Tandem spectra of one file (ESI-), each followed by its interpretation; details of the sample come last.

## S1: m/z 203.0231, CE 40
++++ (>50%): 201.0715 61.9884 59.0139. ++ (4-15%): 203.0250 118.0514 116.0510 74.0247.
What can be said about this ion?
Low-mass fragments fit 74.0247 C2H4NO2-, 59.0139 C2H3O2-. No confident formula. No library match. The spectrum may be mixed. Retention 3.2 min.

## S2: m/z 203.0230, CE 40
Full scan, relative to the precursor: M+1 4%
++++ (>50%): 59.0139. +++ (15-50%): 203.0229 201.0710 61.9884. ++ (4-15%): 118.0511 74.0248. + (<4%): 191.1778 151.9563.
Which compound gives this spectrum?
Low-mass fragments fit 74.0248 C2H4NO2-, 59.0139 C2H3O2-. No confident formula. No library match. Retention 3.1 min.

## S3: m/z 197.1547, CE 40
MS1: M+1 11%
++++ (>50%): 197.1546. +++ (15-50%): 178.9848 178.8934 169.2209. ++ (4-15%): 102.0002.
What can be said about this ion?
The ion is C12H21O2-. Retention 3.4 min.

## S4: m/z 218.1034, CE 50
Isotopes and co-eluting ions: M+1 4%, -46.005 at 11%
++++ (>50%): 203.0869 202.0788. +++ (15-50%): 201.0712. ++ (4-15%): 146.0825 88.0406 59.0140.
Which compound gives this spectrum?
The ion is C9H16NO5-. Much of the strong signal is not assigned to this ion. Retention 3.2 min.

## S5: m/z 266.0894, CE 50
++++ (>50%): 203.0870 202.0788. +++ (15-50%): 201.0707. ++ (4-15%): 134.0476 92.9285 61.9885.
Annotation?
Best ion formula, uncertain: C10H12N5O4-. Much of the strong signal is not assigned to this ion. The spectrum may be mixed. Retention 3.4 min.

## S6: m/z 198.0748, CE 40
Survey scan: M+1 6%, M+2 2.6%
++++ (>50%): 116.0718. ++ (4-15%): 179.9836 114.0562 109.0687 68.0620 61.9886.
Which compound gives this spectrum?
Ion C7H13NNaO4-, likely [M-H+HCOONa]- of C6H13NO2; structure open. This ion alone may not settle the call. Estimated probability 0.85. Retention 3.2 min.
Assigned peaks: 114.0562 = C5H8NO2- loss of C2H5NaO2 | 116.0718 = C5H10NO2- loss of C2H3NaO2

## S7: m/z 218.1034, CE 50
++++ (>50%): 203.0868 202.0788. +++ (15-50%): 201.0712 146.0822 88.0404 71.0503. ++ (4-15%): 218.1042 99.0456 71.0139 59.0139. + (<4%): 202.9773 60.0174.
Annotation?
The ion is C9H16NO5-. Much of the strong signal is not assigned to this ion. The spectrum may be mixed. Retention 3.4 min.

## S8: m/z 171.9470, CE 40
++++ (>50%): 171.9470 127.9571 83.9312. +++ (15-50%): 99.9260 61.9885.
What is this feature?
Reads as inorganic or metal-containing ion. Estimated probability 0.80. Retention 3.2 min.

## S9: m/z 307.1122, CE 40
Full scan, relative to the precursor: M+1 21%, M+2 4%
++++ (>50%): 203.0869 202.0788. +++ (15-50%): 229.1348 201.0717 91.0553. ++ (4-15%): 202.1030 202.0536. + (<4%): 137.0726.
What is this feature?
Best ion formula, uncertain: C15H19N2O3S-. This spectrum alone may not be enough to confirm it. Estimated probability 0.75. Retention 3.4 min.
Candidates for C15H20N2O3S [M-H]-, with the chance of each: benzylpenilloic acid, CC1(C)SC(CNC(=O)Cc2ccccc2)NC1C(=O)O (0.45) | not listed (0.55)
Assigned peaks: 91.0553 = C7H7- | 202.0536 = C8H12NO3S- | 229.1348 = C14H17N2O- loss of CH2O2S

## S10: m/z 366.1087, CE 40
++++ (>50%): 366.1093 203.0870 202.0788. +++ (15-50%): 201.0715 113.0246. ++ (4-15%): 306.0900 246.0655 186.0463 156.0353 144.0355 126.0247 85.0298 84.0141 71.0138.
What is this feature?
Precursor loses C6H12O6 to 186.0463. Low-mass fragments fit 113.0246 C5H5O3-, 85.0298 C4H5O2-, 71.0138 C3H3O2-. Commonly read as 113.0246 (hexuronic acid or hexose fragment), though other structures fit. No confident formula. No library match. Retention 3.5 min.

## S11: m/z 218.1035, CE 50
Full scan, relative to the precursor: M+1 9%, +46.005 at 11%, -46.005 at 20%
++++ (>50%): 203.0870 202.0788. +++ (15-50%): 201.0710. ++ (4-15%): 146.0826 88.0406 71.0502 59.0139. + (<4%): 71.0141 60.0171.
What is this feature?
The ion is C9H16NO5-. Much of the strong signal is not assigned to this ion. Retention 3.3 min.

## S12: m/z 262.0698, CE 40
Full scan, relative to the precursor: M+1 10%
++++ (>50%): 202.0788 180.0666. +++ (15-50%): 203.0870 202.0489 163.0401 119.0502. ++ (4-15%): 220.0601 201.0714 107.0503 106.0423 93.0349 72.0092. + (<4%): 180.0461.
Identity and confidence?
Precursor loses C2H4O2 to 202.0489. Low-mass fragments fit 107.0503 C7H7O-, 72.0092 C2H2NO2-. No confident formula. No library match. Retention 3.3 min.

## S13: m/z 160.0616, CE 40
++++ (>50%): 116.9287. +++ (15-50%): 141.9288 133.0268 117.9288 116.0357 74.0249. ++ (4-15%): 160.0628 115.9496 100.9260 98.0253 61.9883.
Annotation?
The ion is C6H10NO4-. Much of the strong signal is not assigned to this ion. The spectrum may be mixed. Retention 3.1 min.

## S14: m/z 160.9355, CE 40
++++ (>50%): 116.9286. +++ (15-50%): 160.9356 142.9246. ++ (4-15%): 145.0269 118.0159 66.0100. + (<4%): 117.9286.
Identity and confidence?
Reads as inorganic or metal-containing ion. Estimated probability 0.80. Retention 3.2 min.

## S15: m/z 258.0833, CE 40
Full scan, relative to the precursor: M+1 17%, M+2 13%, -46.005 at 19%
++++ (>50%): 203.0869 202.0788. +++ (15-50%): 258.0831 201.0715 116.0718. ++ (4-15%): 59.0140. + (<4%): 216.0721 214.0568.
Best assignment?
Low-mass fragments fit 59.0140 C2H3O2-. No confident formula. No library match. Retention 3.1 min.

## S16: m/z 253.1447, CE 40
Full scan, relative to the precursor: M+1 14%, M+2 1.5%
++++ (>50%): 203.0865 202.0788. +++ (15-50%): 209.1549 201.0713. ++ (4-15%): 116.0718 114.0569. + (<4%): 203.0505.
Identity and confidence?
Precursor loses CO2 to 209.1549. Low-mass fragments fit 116.0718 C5H10NO2-. No confident formula. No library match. Retention 3.3 min.

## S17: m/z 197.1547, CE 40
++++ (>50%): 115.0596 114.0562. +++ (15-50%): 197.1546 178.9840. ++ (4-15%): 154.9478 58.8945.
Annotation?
Best ion formula, uncertain: C12H21O2-. Much of the strong signal is not assigned to this ion. The spectrum may be mixed. Retention 3.2 min.

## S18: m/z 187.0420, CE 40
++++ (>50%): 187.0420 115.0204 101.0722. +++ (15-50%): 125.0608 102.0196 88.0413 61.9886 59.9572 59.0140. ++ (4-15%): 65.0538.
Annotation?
Low-mass fragments fit 125.0608 C7H9O2-, 59.0140 C2H3O2-. No confident formula. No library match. The spectrum may be mixed. Retention 3.3 min.

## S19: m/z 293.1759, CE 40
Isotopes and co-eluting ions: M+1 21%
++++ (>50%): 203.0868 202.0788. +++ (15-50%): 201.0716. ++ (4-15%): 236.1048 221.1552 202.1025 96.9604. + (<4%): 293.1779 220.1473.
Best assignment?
Best ion formula, uncertain: C17H25O4-. Much of the strong signal is not assigned to this ion. Retention 3.2 min.

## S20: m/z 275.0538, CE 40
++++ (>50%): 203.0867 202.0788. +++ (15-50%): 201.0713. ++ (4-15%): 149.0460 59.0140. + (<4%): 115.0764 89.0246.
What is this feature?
Low-mass fragments fit 59.0140 C2H3O2-. Tentative formulas, best first: C18H11OS- (score 0.28, explains 75%). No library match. Retention 3.4 min.

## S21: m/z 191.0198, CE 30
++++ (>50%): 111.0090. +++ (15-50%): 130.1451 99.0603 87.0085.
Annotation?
Tentatively Citric acid, O=C(O)CC(O)(CC(=O)O)C(=O)O or a related isomer (C6H8O7, [M-H]-). Estimated probability 0.62. The spectrum may be mixed. Retention 3.3 min.
Candidates for C6H8O7 [M-H]-, with the chance of each: Citric acid, O=C(O)CC(O)(CC(=O)O)C(=O)O (0.48) | 2-(dioxiran-3-ylmethyl)-2-hydroxybutanedioic acid, O=C(O)CC(O)(CC1OO1)C(=O)O (0.09) | Glucaro-1,4-lactone, O=C1OC(C(O)C(=O)O)C(O)C1O (0.05) | not listed (0.38)
Assigned peaks: 87.0085 = C3H3O3- | 111.0090 = C5H3O3- loss of CH4O4

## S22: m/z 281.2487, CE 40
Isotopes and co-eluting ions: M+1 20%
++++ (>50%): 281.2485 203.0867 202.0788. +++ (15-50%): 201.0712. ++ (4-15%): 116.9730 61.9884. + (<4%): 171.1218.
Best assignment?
The ion is C18H33O2-. Much of the strong signal is not assigned to this ion. Retention 3.2 min.

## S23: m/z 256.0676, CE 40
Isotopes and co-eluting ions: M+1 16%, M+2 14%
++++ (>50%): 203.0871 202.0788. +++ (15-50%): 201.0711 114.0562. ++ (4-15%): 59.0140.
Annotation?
Low-mass fragments fit 59.0140 C2H3O2-. No confident formula. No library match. Retention 3.3 min.

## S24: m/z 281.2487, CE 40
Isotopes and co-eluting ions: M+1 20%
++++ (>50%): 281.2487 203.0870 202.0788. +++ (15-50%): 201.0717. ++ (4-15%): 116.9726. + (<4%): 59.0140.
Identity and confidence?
The ion is C18H33O2-. Much of the strong signal is not assigned to this ion. Retention 3.1 min.

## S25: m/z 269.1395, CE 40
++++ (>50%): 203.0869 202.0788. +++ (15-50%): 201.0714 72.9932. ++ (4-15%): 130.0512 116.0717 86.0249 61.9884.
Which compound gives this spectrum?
Low-mass fragments fit 116.0717 C5H10NO2-, 72.9932 C2HO3-. No confident formula. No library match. The spectrum may be mixed. Retention 3.1 min.

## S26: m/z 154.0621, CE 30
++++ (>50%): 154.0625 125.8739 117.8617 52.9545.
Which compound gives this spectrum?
Best ion formula, uncertain: C6H8N3O2-. The spectrum may be mixed. Retention 3.5 min.

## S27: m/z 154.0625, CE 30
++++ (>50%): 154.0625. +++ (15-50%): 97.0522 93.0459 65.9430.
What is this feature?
Best ion formula, uncertain: C6H8N3O2-. Retention 3.3 min.

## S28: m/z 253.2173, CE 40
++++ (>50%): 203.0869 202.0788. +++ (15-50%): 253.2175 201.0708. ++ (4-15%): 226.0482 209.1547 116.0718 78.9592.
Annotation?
Ion C16H29O2-, likely [M-H]- of C16H30O2; structure open. Much of the strong signal is not assigned to this ion. The spectrum may be mixed. Retention 3.2 min.

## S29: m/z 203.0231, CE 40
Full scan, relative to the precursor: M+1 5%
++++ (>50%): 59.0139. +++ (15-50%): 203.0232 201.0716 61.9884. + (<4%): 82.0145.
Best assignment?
Low-mass fragments fit 59.0139 C2H3O2-. Tentative formulas, best first: C6H8N2O4P- (score 0.20, explains 71%); C4H11O7S- (score 0.10, explains 41%). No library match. Retention 3.3 min.

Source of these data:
Mass spectrometer: Thermo Orbitrap Exploris 120
Run type: pooled QC
Run details: material: Tumor cells; chromatography: HILIC; Atlantis Premier BEH Z-HILIC Column (2.1 × 100 mm, 1.7 μm)
Title: Metabolic Flux Analysis of Glycolysis and the Pentose Phosphate Pathway Using U-¹³C-Glucose Stable Isotope Tracing in Wild-type and sgTIGAR HT-29 Cl.16E Cells
Repository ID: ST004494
